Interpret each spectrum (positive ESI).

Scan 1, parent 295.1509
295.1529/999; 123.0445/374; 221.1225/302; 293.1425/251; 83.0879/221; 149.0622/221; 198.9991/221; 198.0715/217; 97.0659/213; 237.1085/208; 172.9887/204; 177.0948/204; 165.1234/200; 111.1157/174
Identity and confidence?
Ion formula probably C12H19N6O3+. The call may need more than this one scan. Some main peaks are unassigned, so the spectrum may be mixed. Eluted at 6.6 min.

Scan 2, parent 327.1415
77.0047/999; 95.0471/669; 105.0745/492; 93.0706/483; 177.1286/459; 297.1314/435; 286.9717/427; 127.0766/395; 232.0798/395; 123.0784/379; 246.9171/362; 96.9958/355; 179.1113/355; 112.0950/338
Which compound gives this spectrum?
Neutral losses: CH2O to 297.1314. Small ions: 127.0766 C7H11O2+, 93.0706 C7H9+. Eluted at 5.9 min.

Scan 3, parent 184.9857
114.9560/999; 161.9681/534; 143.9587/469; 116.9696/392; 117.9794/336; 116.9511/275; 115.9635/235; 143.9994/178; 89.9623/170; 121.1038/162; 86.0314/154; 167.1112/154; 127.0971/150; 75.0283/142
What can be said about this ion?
Reads as inorganic or metal-containing ion. (p = 0.65). Eluted at 6.8 min.

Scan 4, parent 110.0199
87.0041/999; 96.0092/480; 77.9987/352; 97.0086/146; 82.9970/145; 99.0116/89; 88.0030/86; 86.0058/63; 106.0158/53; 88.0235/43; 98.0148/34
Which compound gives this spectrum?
Reads as magnesium adduct ion (MgC2H7O2Na+). (p = 0.81). Eluted at 5.8 min.

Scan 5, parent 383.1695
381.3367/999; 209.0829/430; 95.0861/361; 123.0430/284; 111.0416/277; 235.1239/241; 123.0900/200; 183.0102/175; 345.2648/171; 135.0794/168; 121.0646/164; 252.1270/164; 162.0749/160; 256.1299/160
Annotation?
Small ions: 95.0861 C7H11+. Eluted at 6.4 min.

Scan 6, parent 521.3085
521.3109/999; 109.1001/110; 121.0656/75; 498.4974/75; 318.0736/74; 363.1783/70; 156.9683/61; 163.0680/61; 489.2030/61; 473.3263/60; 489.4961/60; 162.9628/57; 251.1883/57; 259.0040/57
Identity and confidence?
Reads as siloxane background ion. This scan alone may not settle the call. (p = 0.93). Eluted at 5.8 min.

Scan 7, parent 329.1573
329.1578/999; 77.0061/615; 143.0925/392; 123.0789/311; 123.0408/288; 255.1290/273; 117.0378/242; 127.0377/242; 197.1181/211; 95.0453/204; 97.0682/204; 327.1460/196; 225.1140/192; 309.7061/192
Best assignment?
Ion formula probably C14H26NaO7+. The call may need more than this one scan. Some main peaks are unassigned, so the spectrum may be mixed. Eluted at 6.0 min.

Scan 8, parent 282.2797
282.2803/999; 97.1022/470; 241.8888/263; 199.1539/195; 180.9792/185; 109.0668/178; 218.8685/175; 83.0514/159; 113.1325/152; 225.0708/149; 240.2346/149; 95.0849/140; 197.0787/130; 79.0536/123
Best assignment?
Ion formula probably C18H36NO+. Some main peaks are unassigned, so the spectrum may be mixed. Eluted at 6.6 min.

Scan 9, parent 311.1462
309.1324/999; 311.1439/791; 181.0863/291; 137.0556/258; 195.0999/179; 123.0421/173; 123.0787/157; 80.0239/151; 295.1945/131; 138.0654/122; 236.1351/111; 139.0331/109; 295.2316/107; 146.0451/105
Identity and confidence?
Small ions: 80.0239 C3H2N3+. Eluted at 7.0 min.

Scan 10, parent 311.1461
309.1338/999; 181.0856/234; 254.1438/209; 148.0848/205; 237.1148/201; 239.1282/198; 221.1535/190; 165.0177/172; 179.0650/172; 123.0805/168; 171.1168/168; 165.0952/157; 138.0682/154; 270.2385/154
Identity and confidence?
Ion formula probably C14H24NaO6+. The call may need more than this one scan. Eluted at 6.4 min.

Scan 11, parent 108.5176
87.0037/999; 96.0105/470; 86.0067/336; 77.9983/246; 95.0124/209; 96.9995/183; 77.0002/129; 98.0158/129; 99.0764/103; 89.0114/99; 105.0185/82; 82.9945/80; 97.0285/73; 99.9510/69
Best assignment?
No confident match or formula. Eluted at 6.5 min.

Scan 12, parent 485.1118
485.1114/999 "C23H21F3N2NaO3S+ (precursor)"; 353.1715/111; 224.0618/108; 225.0441/101; 225.0654/97; 227.0435/85; 123.0420/81; 409.2262/79; 101.0553/78; 117.0738/74 "C6H13S+"; 299.0875/72; 203.0012/68; 483.2685/68; 419.7979/64
Annotation?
Ion formula probably C23H21F3N2NaO3S+. Another ion of the same compound would help confirm this. (p = 0.79). Eluted at 6.3 min.

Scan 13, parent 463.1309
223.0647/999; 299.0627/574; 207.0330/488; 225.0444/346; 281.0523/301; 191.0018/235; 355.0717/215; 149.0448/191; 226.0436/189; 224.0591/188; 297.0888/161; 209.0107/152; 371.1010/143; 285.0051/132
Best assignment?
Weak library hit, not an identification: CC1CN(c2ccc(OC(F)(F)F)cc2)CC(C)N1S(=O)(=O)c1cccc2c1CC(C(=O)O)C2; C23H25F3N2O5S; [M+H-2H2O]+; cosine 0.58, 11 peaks. Eluted at 6.3 min.

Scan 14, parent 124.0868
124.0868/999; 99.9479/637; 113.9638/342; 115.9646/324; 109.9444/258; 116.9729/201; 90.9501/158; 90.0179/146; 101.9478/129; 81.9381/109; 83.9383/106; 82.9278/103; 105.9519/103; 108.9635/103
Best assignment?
Ion formula probably C6H10N3+. This scan alone may not settle the call. Some main peaks are unassigned, so the spectrum may be mixed. Eluted at 6.6 min.

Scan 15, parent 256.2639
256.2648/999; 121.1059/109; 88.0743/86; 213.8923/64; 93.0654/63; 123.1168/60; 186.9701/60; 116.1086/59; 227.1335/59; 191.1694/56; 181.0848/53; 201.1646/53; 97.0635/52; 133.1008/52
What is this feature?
Ion formula probably C16H34NO+. Eluted at 6.4 min.

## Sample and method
MS platform: maXis
Sample: run type: blank; method: maXis
Project: UCSF E lenta cultures of 30 isolates
Repository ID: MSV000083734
